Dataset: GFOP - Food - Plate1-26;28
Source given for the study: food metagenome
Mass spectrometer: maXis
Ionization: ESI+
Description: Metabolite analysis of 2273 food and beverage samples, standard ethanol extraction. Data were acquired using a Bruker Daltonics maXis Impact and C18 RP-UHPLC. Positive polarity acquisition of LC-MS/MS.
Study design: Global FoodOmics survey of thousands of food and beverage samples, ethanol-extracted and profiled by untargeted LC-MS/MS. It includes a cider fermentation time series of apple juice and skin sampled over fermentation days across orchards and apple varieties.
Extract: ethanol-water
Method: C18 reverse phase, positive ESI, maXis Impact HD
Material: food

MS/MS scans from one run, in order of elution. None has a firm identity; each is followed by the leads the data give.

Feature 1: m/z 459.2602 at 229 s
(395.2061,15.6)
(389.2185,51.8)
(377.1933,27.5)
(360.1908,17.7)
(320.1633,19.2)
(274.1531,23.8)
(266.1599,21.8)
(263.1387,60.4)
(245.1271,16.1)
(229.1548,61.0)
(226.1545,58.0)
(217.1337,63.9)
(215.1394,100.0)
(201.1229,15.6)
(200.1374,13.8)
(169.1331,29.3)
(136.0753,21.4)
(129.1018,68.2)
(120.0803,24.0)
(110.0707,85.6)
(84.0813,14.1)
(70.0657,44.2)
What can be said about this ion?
Likely formula C24H34N4O5 ([M+H]+, ion C24H35N4O5+). Likely class: Polypeptides. This scan alone may not settle the call.
Chance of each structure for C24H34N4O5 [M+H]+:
CC(C)C(N)C(=O)N1CCCC1C(=O)N1CCCC1C(=O)NC(Cc1ccccc1)C(=O)O (in silico) 0.12
something else 0.88

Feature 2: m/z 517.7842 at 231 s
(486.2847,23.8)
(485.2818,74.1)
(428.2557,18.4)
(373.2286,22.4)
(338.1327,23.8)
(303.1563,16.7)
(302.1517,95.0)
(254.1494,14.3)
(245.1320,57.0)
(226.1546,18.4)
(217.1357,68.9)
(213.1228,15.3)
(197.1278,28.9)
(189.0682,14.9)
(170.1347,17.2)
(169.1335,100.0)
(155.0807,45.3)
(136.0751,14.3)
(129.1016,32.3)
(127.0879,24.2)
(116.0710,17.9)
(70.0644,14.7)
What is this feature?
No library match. No formula scored well. Fragments with one fitting formula: 169.1335 C9H17N2O+, 116.0710 C5H10NO2+, 70.0644 C4H8N+.

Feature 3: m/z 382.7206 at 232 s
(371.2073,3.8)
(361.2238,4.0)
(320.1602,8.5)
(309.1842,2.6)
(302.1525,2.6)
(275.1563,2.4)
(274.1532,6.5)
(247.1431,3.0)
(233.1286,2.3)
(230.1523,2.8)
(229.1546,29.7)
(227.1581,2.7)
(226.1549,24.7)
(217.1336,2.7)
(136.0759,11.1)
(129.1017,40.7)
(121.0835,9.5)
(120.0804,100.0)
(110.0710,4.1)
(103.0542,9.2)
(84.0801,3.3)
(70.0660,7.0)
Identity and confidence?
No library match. No formula scored well. Fragments with one fitting formula: 136.0759 C8H10NO+, 129.1017 C6H13N2O+, 120.0804 C8H10N+, 103.0542 C8H7+. Often a marker: 120.0804 (phenylalanine immonium); isomers are possible.

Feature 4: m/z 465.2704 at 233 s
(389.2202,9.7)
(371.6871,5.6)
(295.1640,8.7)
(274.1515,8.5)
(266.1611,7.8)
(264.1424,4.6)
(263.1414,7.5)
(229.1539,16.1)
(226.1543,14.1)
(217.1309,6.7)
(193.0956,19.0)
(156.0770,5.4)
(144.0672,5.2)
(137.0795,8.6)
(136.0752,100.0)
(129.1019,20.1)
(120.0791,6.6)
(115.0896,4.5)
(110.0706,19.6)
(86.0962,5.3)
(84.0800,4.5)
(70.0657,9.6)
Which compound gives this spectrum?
Assigned ions: 229.1539 C11H21N2O3+, 226.1543 C11H20N3O2+, 136.0752 C8H10NO+, 129.1019 C6H13N2O+, 110.0706 C5H8N3+, 70.0657 C4H8N+. Ion formula probably C23H37N4O6+.

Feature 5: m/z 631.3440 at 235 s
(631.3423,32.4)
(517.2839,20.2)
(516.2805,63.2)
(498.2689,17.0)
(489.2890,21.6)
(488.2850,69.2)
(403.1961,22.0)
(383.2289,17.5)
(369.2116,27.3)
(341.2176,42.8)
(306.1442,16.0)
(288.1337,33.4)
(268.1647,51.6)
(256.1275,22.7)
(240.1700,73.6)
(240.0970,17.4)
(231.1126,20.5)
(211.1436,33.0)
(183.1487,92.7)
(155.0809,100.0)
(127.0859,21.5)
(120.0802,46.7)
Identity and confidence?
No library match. No formula scored well. Fragments with one fitting formula: 155.0809 C7H11N2O2+, 120.0802 C8H10N+. Often a marker: 120.0802 (phenylalanine immonium); isomers are possible.

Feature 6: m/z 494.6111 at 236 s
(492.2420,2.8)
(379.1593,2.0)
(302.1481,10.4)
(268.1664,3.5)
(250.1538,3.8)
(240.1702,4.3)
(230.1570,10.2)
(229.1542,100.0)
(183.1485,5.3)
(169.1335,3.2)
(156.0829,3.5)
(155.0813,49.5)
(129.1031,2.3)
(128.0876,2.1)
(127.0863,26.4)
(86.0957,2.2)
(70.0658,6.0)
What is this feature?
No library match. No formula scored well. Fragments with one fitting formula: 155.0813 C7H11N2O2+, 127.0863 C6H11N2O+.

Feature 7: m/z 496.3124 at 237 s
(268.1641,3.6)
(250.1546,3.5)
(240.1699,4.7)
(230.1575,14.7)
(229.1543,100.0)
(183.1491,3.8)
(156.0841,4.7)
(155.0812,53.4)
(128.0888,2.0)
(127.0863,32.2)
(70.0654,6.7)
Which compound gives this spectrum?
Fragment formulas: 229.1543 C11H21N2O3+, 155.0812 C7H11N2O2+. Ion formula probably C24H42N5O6+. Likely class: Polypeptides.

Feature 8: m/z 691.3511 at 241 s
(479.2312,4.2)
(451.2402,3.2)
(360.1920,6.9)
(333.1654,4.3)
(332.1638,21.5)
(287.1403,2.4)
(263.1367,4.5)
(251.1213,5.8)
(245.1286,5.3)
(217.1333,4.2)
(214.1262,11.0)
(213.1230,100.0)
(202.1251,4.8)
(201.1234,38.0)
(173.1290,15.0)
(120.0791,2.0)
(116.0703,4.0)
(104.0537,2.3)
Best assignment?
Main product ions: 251.1213 C13H19N2OS+, 213.1230 C10H17N2O3+, 201.1234 C9H17N2O3+, 173.1290 C8H17N2O2+. Likely formula C33H50N6O8S ([M+H]+, ion C33H51N6O8S+). Likely class: Polypeptides.
Chance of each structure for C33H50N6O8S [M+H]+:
CSCCC(NC(=O)C(NC(=O)C(N)C(C)O)C(C)C)C(=O)NC(Cc1ccccc1)C(=O)N1CCCC1C(=O)N1CCCC1C(=O)O (in silico) 0.15
something else 0.85

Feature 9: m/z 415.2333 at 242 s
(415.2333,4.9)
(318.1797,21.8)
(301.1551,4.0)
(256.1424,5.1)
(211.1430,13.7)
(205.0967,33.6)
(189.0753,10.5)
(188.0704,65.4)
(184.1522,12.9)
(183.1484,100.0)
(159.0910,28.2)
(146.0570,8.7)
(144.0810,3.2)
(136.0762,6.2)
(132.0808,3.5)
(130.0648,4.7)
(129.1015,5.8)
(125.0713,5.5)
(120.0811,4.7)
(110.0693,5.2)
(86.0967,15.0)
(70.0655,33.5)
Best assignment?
Peaks explained: 318.1797 C17H24N3O3+, 205.0967 C11H13N2O2+, 188.0704 C11H10NO2+, 183.1484 C10H19N2O+, 159.0910 C10H11N2+, 70.0655 C4H8N+. [M+H]+ of C22H30N4O4; a weak lead is CC(C)CC(NC(=O)C1CCCN1)C(=O)NC(Cc1c[nH]c2ccccc12)C(=O)O or something close to it. Likely class: Carboxylic acids and derivatives.
Chance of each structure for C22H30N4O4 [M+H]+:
CC(C)CC(NC(=O)C1CCCN1)C(=O)NC(Cc1c[nH]c2ccccc12)C(=O)O 0.27
CCC(C)C(NC(=O)C1CCCN1)C(=O)NC(Cc1c[nH]c2ccccc12)C(=O)O 0.20
something else 0.53

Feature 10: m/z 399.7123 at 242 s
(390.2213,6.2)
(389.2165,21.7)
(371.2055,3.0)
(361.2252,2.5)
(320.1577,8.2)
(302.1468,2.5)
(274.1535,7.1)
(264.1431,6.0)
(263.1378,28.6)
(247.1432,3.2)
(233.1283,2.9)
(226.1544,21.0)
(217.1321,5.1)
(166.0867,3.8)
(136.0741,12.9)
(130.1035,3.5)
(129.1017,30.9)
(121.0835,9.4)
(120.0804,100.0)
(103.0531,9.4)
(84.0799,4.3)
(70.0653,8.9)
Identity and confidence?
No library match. No formula scored well. Fragments with one fitting formula: 120.0804 C8H10N+, 70.0653 C4H8N+. Often a marker: 120.0804 (phenylalanine immonium); isomers are possible.

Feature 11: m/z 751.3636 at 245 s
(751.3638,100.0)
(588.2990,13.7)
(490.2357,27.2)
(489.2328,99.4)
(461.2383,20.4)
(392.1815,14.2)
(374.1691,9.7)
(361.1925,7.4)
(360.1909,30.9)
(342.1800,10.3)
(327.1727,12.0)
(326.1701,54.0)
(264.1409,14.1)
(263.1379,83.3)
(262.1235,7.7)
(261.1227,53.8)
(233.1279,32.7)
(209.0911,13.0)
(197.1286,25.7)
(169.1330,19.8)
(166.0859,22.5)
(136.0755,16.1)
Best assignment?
Peaks explained: 489.2328 C24H33N4O7+, 326.1701 C15H24N3O5+, 263.1379 C14H19N2O3+, 261.1227 C14H17N2O3+. [M+H]+ of C38H50N6O10; probably CC(C)C(NC(=O)C1CCCN1C(=O)C(N)Cc1ccc(O)cc1)C(=O)NC(CCC(=O)O)C(=O)N1CCCC1C(=O)NC(Cc1ccccc1)C(=O)O or a near isomer. Likely class: Carboxylic acids and derivatives.
Chance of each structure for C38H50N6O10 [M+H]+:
CC(C)C(NC(=O)C1CCCN1C(=O)C(N)Cc1ccc(O)cc1)C(=O)NC(CCC(=O)O)C(=O)N1CCCC1C(=O)NC(Cc1ccccc1)C(=O)O 0.78
something else 0.22

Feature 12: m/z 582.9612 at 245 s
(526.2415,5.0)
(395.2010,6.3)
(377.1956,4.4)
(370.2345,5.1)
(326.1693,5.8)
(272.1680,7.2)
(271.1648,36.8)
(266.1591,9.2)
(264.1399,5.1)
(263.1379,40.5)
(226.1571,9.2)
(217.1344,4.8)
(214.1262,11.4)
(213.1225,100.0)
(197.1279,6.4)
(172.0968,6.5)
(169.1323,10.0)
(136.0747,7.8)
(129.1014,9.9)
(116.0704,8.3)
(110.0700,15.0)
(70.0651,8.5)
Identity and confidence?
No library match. No formula scored well. Fragments with one fitting formula: 172.0968 C8H14NO3+, 116.0704 C5H10NO2+, 70.0651 C4H8N+.

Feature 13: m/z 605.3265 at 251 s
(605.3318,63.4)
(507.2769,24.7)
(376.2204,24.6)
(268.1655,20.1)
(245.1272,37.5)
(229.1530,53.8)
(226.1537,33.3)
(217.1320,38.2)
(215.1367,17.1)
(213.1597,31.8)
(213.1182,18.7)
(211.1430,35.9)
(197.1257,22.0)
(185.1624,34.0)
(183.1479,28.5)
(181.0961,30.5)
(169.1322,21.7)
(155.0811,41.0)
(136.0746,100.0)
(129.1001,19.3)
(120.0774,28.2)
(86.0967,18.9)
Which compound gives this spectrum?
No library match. No formula scored well. Fragments with one fitting formula: 155.0811 C7H11N2O2+, 86.0967 C5H12N+. Often a marker: 86.0967 (leucine or isoleucine immonium); isomers are possible.

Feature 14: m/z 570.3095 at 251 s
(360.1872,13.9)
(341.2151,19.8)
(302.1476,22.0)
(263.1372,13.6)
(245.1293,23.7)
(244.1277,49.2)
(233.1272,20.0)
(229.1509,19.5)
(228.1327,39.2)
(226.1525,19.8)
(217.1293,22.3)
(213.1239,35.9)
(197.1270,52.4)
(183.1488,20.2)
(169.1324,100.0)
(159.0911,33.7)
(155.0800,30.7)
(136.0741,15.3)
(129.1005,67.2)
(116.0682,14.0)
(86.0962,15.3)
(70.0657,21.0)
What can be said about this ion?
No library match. No formula scored well. Fragments with one fitting formula: 159.0911 C10H11N2+, 86.0962 C5H12N+. Often a marker: 159.0911 (tryptophan immonium), 86.0962 (leucine or isoleucine immonium); isomers are possible.

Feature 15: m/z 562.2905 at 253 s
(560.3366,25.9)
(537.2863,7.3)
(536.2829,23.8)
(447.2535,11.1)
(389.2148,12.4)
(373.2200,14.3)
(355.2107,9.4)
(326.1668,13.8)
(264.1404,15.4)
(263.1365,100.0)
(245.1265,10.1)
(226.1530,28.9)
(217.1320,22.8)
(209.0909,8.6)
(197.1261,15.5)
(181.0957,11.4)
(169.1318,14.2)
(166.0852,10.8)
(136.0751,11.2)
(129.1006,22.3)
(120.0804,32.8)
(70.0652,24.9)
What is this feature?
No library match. No formula scored well. Fragments with one fitting formula: 136.0751 C8H10NO+, 120.0804 C8H10N+, 70.0652 C4H8N+. Often a marker: 120.0804 (phenylalanine immonium), 70.0652 (proline immonium); isomers are possible.

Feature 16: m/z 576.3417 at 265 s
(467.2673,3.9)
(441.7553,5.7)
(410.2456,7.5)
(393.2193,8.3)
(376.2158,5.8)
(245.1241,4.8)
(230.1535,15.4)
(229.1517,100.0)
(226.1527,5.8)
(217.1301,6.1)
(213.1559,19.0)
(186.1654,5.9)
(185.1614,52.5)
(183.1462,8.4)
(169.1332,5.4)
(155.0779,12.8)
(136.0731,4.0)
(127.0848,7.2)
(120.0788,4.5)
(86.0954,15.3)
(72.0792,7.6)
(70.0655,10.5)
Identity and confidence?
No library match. No formula scored well. Fragments with one fitting formula: 169.1332 C9H17N2O+, 70.0655 C4H8N+.

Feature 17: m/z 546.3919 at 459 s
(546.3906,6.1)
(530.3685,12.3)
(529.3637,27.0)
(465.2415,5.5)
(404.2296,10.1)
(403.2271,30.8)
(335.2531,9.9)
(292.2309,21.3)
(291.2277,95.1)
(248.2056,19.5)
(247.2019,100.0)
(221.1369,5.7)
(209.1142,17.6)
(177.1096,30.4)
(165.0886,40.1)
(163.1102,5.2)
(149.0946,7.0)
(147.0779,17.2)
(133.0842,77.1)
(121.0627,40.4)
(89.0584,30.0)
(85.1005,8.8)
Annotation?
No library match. No formula scored well. Neutral losses: NH3 to 529.3637. Fragments with one fitting formula: 85.1005 C6H13+.

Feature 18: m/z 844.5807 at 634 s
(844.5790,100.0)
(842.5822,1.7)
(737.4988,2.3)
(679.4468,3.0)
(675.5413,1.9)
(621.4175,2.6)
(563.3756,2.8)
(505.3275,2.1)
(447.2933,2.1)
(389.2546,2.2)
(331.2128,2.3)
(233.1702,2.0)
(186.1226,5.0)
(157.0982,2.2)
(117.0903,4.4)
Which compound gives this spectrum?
Ion formula probably C49H83NO8P+. This scan alone may not settle the call.

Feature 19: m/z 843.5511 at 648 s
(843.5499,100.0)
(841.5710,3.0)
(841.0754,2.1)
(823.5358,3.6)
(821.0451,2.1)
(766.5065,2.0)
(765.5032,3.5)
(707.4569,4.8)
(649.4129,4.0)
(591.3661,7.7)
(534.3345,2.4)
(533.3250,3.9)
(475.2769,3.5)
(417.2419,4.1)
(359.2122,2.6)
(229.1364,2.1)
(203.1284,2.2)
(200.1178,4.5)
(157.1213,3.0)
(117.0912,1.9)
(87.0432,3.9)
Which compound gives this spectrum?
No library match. No formula scored well. Neutral losses: C6H6 to 765.5032. Fragments with one fitting formula: 117.0912 C6H13O2+.

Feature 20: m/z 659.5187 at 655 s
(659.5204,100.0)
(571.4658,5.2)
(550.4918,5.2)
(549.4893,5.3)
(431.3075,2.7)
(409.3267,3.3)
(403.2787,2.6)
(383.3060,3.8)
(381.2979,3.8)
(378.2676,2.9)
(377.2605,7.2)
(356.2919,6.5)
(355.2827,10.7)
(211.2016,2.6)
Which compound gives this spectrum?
Fragment formulas: 409.3267 C23H46NaO4+, 381.2979 C21H42NaO4+. Ion formula probably C39H72NaO6+.

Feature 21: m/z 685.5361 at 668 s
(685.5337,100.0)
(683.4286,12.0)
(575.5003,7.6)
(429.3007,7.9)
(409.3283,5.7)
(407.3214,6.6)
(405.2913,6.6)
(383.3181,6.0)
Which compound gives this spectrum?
Ion formula probably C41H74NaO6+. This scan alone may not settle the call.

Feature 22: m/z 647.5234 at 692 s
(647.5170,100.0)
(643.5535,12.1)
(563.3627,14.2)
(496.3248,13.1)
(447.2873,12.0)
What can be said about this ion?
The ion is C38H72NaO6+. This scan alone may not settle the call.
